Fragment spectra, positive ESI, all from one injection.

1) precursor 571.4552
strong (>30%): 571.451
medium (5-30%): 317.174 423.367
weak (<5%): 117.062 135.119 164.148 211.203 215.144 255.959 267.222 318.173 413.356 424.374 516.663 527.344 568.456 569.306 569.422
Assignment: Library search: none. No confident formula. Retention time: 8.5 min.

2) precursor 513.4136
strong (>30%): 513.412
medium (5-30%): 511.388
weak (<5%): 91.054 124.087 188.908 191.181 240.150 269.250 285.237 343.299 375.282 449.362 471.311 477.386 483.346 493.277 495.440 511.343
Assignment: Tentative composition C28H58NaO6+. This ion alone may not settle the call. Retention time: 8.3 min.

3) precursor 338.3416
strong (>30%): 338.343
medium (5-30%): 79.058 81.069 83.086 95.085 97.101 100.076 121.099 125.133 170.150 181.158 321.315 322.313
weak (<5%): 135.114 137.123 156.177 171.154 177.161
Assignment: Tentatively the lipid FA 22:1 amide (C22H43NO, [M+H]+). Retention time: 8.2 min.

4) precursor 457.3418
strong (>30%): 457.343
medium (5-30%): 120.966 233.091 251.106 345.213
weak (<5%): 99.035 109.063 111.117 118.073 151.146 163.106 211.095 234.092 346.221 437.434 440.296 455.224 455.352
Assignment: The ion is C24H51NaO4P+. Retention time: 8.7 min.

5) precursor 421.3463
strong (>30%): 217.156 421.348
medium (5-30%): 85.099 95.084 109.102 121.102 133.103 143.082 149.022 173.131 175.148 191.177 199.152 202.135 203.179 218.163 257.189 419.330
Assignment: Tentative composition C30H45O+. Retention time: 8.5 min.

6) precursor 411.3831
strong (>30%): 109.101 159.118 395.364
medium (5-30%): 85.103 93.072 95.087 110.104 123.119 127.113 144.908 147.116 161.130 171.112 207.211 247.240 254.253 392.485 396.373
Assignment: Tentative composition C26H51O3+. Retention time: 8.2 min.

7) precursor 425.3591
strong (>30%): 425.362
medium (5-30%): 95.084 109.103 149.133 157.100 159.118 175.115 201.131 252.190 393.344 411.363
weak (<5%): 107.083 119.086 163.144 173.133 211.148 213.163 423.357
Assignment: Tentative composition C24H50NaO4+. This ion alone may not settle the call. Retention time: 8.4 min.

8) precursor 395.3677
strong (>30%): 395.368 [C29H47+ (precursor)]
medium (5-30%): 81.070 [C6H9+] 145.100 [C11H13+] 147.116 [C11H15+] 159.116 [C12H15+]
weak (<5%): 85.102 [C6H13+] 95.086 [C7H11+] 97.101 [C7H13+] 109.101 [C8H13+] 131.084 133.102 [C10H13+] 157.102 [C12H13+] 173.133 199.150 241.195 [C18H25+] 255.212 275.276 289.288 [C21H37+]
Assignment: Tentative composition C29H47+. Likely class: Steroids and steroid derivatives. Estimated probability 0.88. Retention time: 8.2 min.
Possible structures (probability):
Ikshusterol, CCC(CCC(C)C1CCC2C3C(O)C=C4CC(O)CCC4(C)C3CCC12C)C(C)C as [M+H-2H2O]+, p=19%
Stigmast-4-ene-3,6-diol, CCC(CCC(C)C1CCC2C3CC(O)C4=CC(O)CCC4(C)C3CCC12C)C(C)C as [M+H-2H2O]+, p=4%
CCC(CCC(C)C1CCC2C3C=CC4=CC=CCC4(C)C3CCC12C)C(C)C as [M+H]+, p=4%
none of these, p=73%

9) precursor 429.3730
strong (>30%): 109.101 [C8H13+] 427.357 429.374 [C29H49O2+ (precursor)]
medium (5-30%): 83.084 [C6H11+] 95.084 [C7H11+] 97.065 [C6H9O+] 98.070 110.106 127.112 [C8H15O+] 133.101 [C10H13+] 143.089 149.095 [C10H13O+] 159.114 177.128 [C12H17O+] 215.137 393.359 411.363 [C29H47O+ (H2O lost)] 412.363
Assignment: The ion is C29H49O2+. Estimated probability 0.99. Retention time: 8.2 min.

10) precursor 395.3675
strong (>30%): 395.368 [C29H47+ (precursor)]
medium (5-30%): 109.102 [C8H13+] 133.100 [C10H13+] 137.131 [C10H17+] 145.101 [C11H13+] 147.117 [C11H15+] 157.100 [C12H13+] 159.116 [C12H15+]
weak (<5%): 81.071 97.103 111.115 119.085 [C9H11+] 161.133 187.148 [C14H19+] 201.168 213.163 [C16H21+] 241.191 301.287 [C22H37+ (C7H10 lost)]
Assignment: Tentative composition C29H47+. Likely class: Steroids and steroid derivatives. Estimated probability 0.88. Retention time: 8.2 min.
Possible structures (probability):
Ikshusterol, CCC(CCC(C)C1CCC2C3C(O)C=C4CC(O)CCC4(C)C3CCC12C)C(C)C as [M+H-2H2O]+, p=19%
Stigmast-4-ene-3,6-diol, CCC(CCC(C)C1CCC2C3CC(O)C4=CC(O)CCC4(C)C3CCC12C)C(C)C as [M+H-2H2O]+, p=4%
CCC(CCC(C)C1CCC2C3C=CC4=CC=CCC4(C)C3CCC12C)C(C)C as [M+H]+, p=4%
none of these, p=73%

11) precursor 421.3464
strong (>30%): 217.158 [C15H21O+] 421.346 [C30H45O+ (precursor)]
medium (5-30%): 85.100 173.131 [C13H17+] 175.147 191.181 218.162 243.174 [C17H23O+] 403.342
weak (<5%): 147.115 159.112 163.148 [C12H19+] 177.130 184.121 199.144 203.181 231.176 244.181
Assignment: Tentative composition C30H45O+. Estimated probability 0.72. Retention time: 8.4 min.
Possible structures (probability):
CC(C)C1C(O)CC2(C)CCC3(C)C(=CCC4C5(C)C=CC(=O)C(C)(C)C5CCC43C)C12 as [M+H-H2O]+, p=14%
C=C1CCC2(C)CCC3(C)C(=CCC4C5(C)CCC(=O)C(C)(C)C5C=CC43C)C2C1C as [M+H]+, p=7%
CC1CC=C2CC1(C1(C)CC=C3CC1(C14CC(=CCC1(C)O)C4(C)C)C3(C)C)C2(C)C as [M+H]+, p=4%
none of these, p=75%

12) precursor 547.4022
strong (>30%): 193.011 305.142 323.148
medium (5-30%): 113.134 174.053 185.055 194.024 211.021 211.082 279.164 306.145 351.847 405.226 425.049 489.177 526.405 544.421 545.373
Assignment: The ion is C33H55O6+. A better scan would help confirm this. Much of the strong signal is not assigned to this ion. Retention time: 9.6 min.

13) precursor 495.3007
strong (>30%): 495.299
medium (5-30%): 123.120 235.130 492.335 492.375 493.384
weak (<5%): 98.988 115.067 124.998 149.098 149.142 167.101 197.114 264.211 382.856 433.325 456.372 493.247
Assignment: The ion is C29H45NaO3P+. This ion alone may not settle the call. Retention time: 8.2 min.

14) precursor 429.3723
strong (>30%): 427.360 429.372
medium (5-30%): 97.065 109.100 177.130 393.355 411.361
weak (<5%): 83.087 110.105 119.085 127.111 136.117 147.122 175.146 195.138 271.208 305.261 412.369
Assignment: The ion is C29H49O2+. Retention time: 8.2 min.

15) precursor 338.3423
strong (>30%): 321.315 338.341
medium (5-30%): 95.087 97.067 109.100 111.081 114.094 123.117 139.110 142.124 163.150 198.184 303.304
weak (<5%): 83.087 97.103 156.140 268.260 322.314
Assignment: Likely the lipid FA 22:1 amide (C22H43NO, [M+H]+). Retention time: 8.2 min.

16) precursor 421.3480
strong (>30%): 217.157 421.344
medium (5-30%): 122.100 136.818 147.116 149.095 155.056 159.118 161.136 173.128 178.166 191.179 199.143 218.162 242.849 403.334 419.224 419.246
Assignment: Tentative composition C30H45O+. A better scan would help confirm this. Retention time: 8.5 min.

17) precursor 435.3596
strong (>30%): 98.985 [H4O4P+]
medium (5-30%): 113.132 [C8H17+] 116.993
weak (<5%): 211.115 243.171
Assignment: Tentatively Tris(2-ethylhexyl)phosphate, CCCCC(CC)COP(=O)(OCC(CC)CCCC)OCC(CC)CCCC (C24H51O4P, [M+H]+). Likely class: Organic phosphoric acids and derivatives. Estimated probability 0.66. Retention time: 8.7 min.
Possible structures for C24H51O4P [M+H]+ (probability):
Tris(2-ethylhexyl)phosphate, CCCCC(CC)COP(=O)(OCC(CC)CCCC)OCC(CC)CCCC, p=66%
dodecyl dihexyl phosphate, CCCCCCCCCCCCOP(=O)(OCCCCCC)OCCCCCC, p=5%
none of these, p=29%

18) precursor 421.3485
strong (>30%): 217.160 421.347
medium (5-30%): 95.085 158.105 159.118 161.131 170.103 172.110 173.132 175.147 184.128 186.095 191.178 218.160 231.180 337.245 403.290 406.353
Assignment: Tentative composition C30H45O+. A better scan would help confirm this. Retention time: 8.4 min.

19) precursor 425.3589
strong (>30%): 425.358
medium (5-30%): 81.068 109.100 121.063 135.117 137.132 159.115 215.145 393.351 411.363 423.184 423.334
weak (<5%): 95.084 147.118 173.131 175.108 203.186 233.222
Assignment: Tentative composition C24H50NaO4+. This ion alone may not settle the call. Retention time: 8.4 min.

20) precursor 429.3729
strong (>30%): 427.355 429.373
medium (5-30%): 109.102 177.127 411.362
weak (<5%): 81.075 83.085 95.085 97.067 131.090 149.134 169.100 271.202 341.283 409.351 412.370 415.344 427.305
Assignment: The ion is C29H49O2+. Retention time: 8.2 min.

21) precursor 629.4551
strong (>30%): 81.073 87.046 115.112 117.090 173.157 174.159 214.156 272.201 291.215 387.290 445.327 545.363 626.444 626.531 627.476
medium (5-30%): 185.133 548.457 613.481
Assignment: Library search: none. No confident formula. By mass alone: 174.159 C8H20N3O+, 115.112 C7H15O+. Retention time: 8.6 min.

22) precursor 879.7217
strong (>30%): 451.354 [C29H48NaO2+]
medium (5-30%): 430.384 452.356 453.357 469.358 470.376 877.606
weak (<5%): 97.102 205.195 [C15H25+] 229.151 262.250 329.103 388.214 427.337 452.891 461.280 877.557 878.089
Assignment: Tentative composition C58H96NaO4+. Likely class: Steroids and steroid derivatives. Estimated probability 0.88. Retention time: 8.4 min.

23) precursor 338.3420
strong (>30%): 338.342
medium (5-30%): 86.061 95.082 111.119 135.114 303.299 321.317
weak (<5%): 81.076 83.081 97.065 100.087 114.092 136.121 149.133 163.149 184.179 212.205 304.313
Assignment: The ion is C22H44NO+. Retention time: 8.2 min.

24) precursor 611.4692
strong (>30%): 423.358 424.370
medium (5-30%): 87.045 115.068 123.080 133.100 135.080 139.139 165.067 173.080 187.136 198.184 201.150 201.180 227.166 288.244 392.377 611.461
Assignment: Tentative composition C39H63O5+. A better scan would help confirm this. Retention time: 8.6 min.

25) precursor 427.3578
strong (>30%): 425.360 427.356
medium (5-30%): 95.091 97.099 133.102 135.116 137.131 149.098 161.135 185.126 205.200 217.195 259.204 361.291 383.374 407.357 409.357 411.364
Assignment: Tentative composition C29H47O2+. Retention time: 8.5 min.
